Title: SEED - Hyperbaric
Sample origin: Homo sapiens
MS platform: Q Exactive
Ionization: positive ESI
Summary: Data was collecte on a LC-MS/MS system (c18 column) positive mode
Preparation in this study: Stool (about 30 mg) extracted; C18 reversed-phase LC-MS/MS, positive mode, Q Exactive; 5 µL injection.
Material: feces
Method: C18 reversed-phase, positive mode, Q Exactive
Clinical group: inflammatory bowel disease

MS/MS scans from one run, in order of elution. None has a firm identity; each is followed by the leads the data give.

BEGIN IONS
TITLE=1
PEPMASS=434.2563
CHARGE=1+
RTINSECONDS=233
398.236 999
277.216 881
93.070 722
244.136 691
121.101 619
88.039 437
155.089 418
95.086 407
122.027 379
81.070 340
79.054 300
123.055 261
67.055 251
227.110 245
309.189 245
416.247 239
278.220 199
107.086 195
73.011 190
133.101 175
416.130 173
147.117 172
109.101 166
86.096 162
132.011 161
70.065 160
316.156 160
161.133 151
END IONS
Ion C21H40NO6S+, likely [M+H]+ of C21H39NO6S; structure open. Estimated probability 0.89.
Peak assignments: 67.055 = C5H7+ | 70.065 = C4H8N+ | 73.011 = C3H5S+ | 79.054 = C6H7+ | 81.070 = C6H9+ | 86.096 = C5H12N+ | 88.039 = C3H6NO2+ | 93.070 = C7H9+ | 95.086 = C7H11+ | 107.086 = C8H11+ | 109.101 = C8H13+ | 121.101 = C9H13+ | 122.027 = C3H8NO2S+ | 132.011 = C4H6NO2S+ | 133.101 = C10H13+ | 147.117 = C11H15+ | 155.089 = C9H15S+ | 161.133 = C12H17+ | 227.110 = C12H19O2S+ | 244.136 = C12H22NO2S+ | 277.216 = C18H29O2+ | 309.189 = C18H29O2S+ | 398.236 = C21H36NO4S+ | 416.247 = C21H38NO5S+

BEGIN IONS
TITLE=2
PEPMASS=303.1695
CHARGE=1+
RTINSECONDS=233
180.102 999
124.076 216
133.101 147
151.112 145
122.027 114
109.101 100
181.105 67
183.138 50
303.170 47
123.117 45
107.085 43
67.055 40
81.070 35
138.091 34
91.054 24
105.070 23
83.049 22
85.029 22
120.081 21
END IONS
Ion formula probably C17H23N2O3+. Estimated probability 0.53.
Peak assignments: 107.085 = C8H11+ | 109.101 = C8H13+ | 123.117 = C9H15+ | 124.076 = C7H10NO+ | 133.101 = C10H13+ | 151.112 = C10H15O+ | 180.102 = C10H14NO2+ | 183.138 = C11H19O2+ | 303.170 = precursor

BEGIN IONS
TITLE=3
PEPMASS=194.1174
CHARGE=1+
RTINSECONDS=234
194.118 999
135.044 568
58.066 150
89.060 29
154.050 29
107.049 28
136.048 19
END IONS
Tentatively (4-carboxyphenyl)methyl-trimethylazanium, C[N+](C)(C)Cc1ccc(C(=O)O)cc1 (C11H16NO2, [M]+). Estimated probability 0.58.
Structure candidates for C11H16NO2 [M]+, most likely first: (4-carboxyphenyl)methyl-trimethylazanium, C[N+](C)(C)Cc1ccc(C(=O)O)cc1 (0.58) | (3-carboxyphenyl)methyl-trimethylazanium, C[N+](C)(C)Cc1cccc(C(=O)O)c1 (0.06) | other (0.36)
Peak assignments: 58.066 = C3H8N+ | 107.049 = C7H7O+ | 135.044 = C8H7O2+ | 194.118 = precursor

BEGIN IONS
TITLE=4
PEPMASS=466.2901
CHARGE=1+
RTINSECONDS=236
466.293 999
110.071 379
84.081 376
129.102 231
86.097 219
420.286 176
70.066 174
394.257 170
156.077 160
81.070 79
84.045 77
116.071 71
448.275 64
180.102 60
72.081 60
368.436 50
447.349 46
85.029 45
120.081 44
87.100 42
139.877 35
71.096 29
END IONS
Ion formula probably C24H40N3O6+. Estimated probability 0.74.
Peak assignments: 70.066 = C4H8N+ | 72.081 = C4H10N+ | 81.070 = C6H9+ | 84.045 = C4H6NO+ | 84.081 = C5H10N+ | 85.029 = C4H5O2+ | 86.097 = C5H12N+ | 110.071 = C5H8N3+ | 116.071 = C5H10NO2+ | 120.081 = C8H10N+ | 129.102 = C6H13N2O+ | 156.077 = C6H10N3O2+ | 180.102 = C10H14NO2+ | 420.286 = C23H38N3O4+ | 466.293 = precursor

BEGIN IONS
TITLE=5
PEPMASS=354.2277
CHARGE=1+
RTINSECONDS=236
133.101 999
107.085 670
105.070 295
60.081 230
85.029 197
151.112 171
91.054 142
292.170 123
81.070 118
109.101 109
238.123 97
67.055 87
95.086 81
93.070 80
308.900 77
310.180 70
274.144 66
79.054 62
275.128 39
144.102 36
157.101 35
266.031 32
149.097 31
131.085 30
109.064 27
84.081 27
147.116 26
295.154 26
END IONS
Ion C19H32NO5+, likely [M+H]+ of C19H31NO5; structure open. Estimated probability 0.90.
Structure candidates for C19H31NO5 [M+H]+, most likely first: CCC=CCC1C(=O)CCC1CC(=O)OC(CC(=O)[O-])C[N+](C)(C)C (in silico) (0.18) | other (0.82)
Peak assignments: 60.081 = C3H10N+ | 67.055 = C5H7+ | 79.054 = C6H7+ | 81.070 = C6H9+ | 85.029 = C4H5O2+ | 91.054 = C7H7+ | 93.070 = C7H9+ | 95.086 = C7H11+ | 105.070 = C8H9+ | 107.085 = C8H11+ | 109.101 = C8H13+ | 133.101 = C10H13+ | 151.112 = C10H15O+ | 238.123 = C16H16NO+ | 274.144 = C16H20NO3+

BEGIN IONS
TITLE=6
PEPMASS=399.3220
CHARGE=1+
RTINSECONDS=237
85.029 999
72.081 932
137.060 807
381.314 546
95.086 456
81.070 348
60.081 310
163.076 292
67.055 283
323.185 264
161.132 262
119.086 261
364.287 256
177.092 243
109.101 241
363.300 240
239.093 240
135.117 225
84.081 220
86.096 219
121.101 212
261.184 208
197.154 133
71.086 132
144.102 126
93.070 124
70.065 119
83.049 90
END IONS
Ranked ion formulas (unconfirmed): C22H43N2O4+ (score 0.89, explains 81%). If right, neutral C22H42N2O4, [M+H]+. Under C22H43N2O4+: fragment formulas: 363.300 C22H39N2O2+, 197.154 C12H21O2+, 177.092 C11H13O2+, 163.076 C10H11O2+, 161.132 C12H17+, 144.102 C7H14NO2+, 137.060 C8H9O2+, 135.117 C10H15+, 121.101 C9H13+, 119.086 C9H11+, 109.101 C8H13+, 95.086 C7H11+, 93.070 C7H9+, 86.096 C5H12N+, 85.029 C4H5O2+, 84.081 C5H10N+, 83.049 C5H7O+, 81.070 C6H9+, 72.081 C4H10N+, 71.086 C5H11+, 70.065 C4H8N+, 67.055 C5H7+, 60.081 C3H10N+.

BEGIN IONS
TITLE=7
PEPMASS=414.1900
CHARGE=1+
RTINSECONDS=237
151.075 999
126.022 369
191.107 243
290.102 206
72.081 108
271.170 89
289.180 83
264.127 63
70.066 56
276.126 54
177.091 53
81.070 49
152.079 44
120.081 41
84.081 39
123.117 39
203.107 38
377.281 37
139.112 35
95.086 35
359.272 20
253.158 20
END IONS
By mass alone: 72.081 C4H10N+, 70.066 C4H8N+.

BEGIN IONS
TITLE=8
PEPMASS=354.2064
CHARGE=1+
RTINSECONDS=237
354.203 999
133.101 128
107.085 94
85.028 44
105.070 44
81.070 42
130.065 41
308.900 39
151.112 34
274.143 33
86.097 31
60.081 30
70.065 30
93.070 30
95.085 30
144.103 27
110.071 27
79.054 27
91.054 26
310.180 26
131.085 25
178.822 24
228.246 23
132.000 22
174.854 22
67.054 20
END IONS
Ranked ion formulas (unconfirmed): C22H28NO3+ (score 0.86, explains 91%). If right, neutral C22H27NO3, [M+H]+. Under C22H28NO3+: main product ions: 310.180 C20H24NO2+, 274.143 C16H20NO3+, 151.112 C10H15O+, 144.103 C7H14NO2+, 133.101 C10H13+, 131.085 C10H11+, 130.065 C9H8N+, 107.085 C8H11+, 105.070 C8H9+, 95.085 C7H11+, 93.070 C7H9+, 91.054 C7H7+, 86.097 C5H12N+, 85.028 C4H5O2+, 81.070 C6H9+, 79.054 C6H7+, 70.065 C4H8N+, 67.054 C5H7+, 60.081 C3H10N+.

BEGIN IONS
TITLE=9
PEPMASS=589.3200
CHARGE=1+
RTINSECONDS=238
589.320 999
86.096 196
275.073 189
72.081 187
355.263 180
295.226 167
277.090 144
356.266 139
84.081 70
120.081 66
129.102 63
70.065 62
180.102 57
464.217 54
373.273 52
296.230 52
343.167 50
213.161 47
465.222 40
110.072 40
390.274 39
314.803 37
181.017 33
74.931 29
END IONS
By mass alone: 129.102 C6H13N2O+, 120.081 C8H10N+, 86.096 C5H12N+, 84.081 C5H10N+, 72.081 C4H10N+, 70.065 C4H8N+.

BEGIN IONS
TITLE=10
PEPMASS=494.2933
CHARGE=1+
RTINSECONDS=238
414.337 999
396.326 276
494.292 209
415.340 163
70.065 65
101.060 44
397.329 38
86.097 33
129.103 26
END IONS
Ion formula probably C27H44NO5S+. Estimated probability 0.74.
Peak assignments: 70.065 = C4H8N+ | 101.060 = C5H9O2+ | 396.326 = C27H42NO+ | 414.337 = C27H44NO2+ | 494.292 = precursor

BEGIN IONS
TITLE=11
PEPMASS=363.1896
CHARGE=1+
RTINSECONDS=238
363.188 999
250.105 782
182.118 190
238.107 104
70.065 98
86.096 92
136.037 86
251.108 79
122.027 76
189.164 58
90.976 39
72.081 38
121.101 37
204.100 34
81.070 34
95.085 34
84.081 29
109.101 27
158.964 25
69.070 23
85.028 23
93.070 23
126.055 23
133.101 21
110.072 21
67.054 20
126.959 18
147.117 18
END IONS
By mass alone: 86.096 C5H12N+, 70.065 C4H8N+.

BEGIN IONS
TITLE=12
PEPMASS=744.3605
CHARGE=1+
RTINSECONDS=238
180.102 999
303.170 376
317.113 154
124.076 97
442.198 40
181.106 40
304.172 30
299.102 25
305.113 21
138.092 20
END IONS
By mass alone: 124.076 C7H10NO+. Ranked ion formulas (unconfirmed): C43H51N3NaO7+ (score 0.18, explains 100%).

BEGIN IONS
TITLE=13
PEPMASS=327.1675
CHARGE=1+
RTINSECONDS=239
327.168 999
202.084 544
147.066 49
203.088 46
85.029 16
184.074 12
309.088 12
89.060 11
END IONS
Ion formula probably C17H24N2NaO3+. Estimated probability 0.69.
Peak assignments: 202.084 = C10H13NNaO2+ | 327.168 = precursor

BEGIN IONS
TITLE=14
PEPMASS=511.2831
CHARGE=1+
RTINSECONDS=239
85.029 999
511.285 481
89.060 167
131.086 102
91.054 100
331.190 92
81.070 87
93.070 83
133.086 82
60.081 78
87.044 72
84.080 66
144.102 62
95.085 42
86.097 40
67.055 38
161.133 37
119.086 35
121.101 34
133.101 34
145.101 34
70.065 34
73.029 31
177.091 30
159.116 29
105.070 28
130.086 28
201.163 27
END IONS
Ranked ion formulas (unconfirmed): C26H43N2O6S+ (score 0.70, explains 100%). Under C26H43N2O6S+: assigned ions: 331.190 C20H27O4+, 144.102 C7H14NO2+, 131.086 C10H11+, 95.085 C7H11+, 93.070 C7H9+, 91.054 C7H7+, 87.044 C4H7O2+, 86.097 C5H12N+, 85.029 C4H5O2+, 84.080 C5H10N+, 81.070 C6H9+, 60.081 C3H10N+.

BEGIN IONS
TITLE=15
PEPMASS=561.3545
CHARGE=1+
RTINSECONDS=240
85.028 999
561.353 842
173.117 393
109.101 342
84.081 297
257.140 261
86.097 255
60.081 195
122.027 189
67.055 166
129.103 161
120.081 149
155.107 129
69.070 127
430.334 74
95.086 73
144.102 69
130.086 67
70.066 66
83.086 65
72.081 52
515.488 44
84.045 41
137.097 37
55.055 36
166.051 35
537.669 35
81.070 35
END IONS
By mass alone: 173.117 C9H17O3+, 155.107 C9H15O2+, 144.102 C7H14NO2+, 130.086 C6H12NO2+, 129.103 C6H13N2O+, 120.081 C8H10N+, 109.101 C8H13+, 95.086 C7H11+, 86.097 C5H12N+, 85.028 C4H5O2+, 84.081 C5H10N+, 83.086 C6H11+, 72.081 C4H10N+, 70.066 C4H8N+, 69.070 C5H9+, 67.055 C5H7+, 60.081 C3H10N+.

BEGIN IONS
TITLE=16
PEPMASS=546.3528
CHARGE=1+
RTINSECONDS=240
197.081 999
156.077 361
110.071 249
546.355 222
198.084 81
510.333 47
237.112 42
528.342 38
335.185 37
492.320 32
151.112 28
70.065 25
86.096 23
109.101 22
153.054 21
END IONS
Ion C30H48N3O6+, likely [M+H]+ of C30H47N3O6; structure open. Estimated probability 0.85.
Peak assignments: 110.071 = C5H8N3+ | 156.077 = C6H10N3O2+ | 197.081 = C10H13O4+ | 237.112 = C13H17O4+ | 510.333 = C30H44N3O4+ | 546.355 = precursor

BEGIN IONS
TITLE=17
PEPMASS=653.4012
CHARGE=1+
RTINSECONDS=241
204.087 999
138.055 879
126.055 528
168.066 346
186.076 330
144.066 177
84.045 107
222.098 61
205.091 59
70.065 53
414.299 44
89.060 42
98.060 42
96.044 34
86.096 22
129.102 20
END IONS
[M+H]+ of C34H56N2O10; a weak lead is CC(=O)NC1C(OC2CCC3(C)C(C2)CC(O)C2C3CCC3(C)C(C(C)CCC(=O)NCC(=O)O)CCC23)OC(CO)C(O)C1O or something close to it. Estimated probability 0.51.
Structure candidates for C34H56N2O10 [M+H]+, most likely first: CC(=O)NC1C(OC2CC3CC(O)CCC3(C)C3CCC4(C)C(C(C)CCC(=O)NCC(=O)O)CCC4C23)OC(CO)C(O)C1O (0.30) | CC(=O)NC1C(OC2CCC3(C)C(C2)CC(O)C2C3CCC3(C)C(C(C)CCC(=O)NCC(=O)O)CCC23)OC(CO)C(O)C1O (0.20) | other (0.50)
Peak assignments: 70.065 = C4H8N+ | 84.045 = C4H6NO+ | 98.060 = C5H8NO+ | 126.055 = C6H8NO2+ | 138.055 = C7H8NO2+ | 144.066 = C6H10NO3+ | 168.066 = C8H10NO3+ | 186.076 = C8H12NO4+ | 204.087 = C8H14NO5+ | 222.098 = C8H16NO6+ | 414.299 = C26H40NO3+

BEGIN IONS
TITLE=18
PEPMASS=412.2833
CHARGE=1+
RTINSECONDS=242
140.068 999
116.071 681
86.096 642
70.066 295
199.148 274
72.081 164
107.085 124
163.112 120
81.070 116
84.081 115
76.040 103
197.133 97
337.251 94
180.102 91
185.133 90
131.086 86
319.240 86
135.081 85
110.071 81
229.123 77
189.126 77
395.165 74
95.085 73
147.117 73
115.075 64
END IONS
Ion formula probably C26H38NO3+. This scan alone may not settle the call. Estimated probability 0.75.
Peak assignments: 70.066 = C4H8N+ | 72.081 = C4H10N+ | 76.040 = C2H6NO2+ | 81.070 = C6H9+ | 84.081 = C5H10N+ | 86.096 = C5H12N+ | 95.085 = C7H11+ | 107.085 = C8H11+ | 115.075 = C6H11O2+ | 116.071 = C5H10NO2+ | 131.086 = C10H11+ | 135.081 = C9H11O+ | 147.117 = C11H15+ | 163.112 = C11H15O+ | 180.102 = C10H14NO2+ | 185.133 = C14H17+ | 197.133 = C15H17+ | 199.148 = C15H19+ | 229.123 = C15H17O2+ | 337.251 = C24H33O+

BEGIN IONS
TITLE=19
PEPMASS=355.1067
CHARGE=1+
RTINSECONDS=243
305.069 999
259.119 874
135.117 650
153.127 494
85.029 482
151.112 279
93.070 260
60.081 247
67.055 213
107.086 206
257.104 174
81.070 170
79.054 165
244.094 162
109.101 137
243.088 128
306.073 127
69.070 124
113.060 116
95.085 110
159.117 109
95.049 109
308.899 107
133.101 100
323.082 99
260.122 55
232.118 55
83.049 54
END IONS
Ion C14H19N4O5S+, likely [M+H]+ of C14H18N4O5S; structure open. This scan alone may not settle the call. Estimated probability 0.90.
Peak assignments: 60.081 = C3H10N+ | 67.055 = C5H7+ | 69.070 = C5H9+ | 79.054 = C6H7+ | 81.070 = C6H9+ | 83.049 = C5H7O+ | 85.029 = C4H5O2+ | 93.070 = C7H9+ | 95.049 = C6H7O+ | 95.085 = C7H11+ | 107.086 = C8H11+ | 109.101 = C8H13+ | 113.060 = C6H9O2+ | 133.101 = C10H13+ | 135.117 = C10H15+ | 151.112 = C10H15O+ | 153.127 = C10H17O+ | 159.117 = C12H15+ | 243.088 = C12H11N4O2+ | 244.094 = C12H12N4O2+• | 257.104 = C13H13N4O2+ | 259.119 = C13H15N4O2+ | 305.069 = C13H13N4O3S+
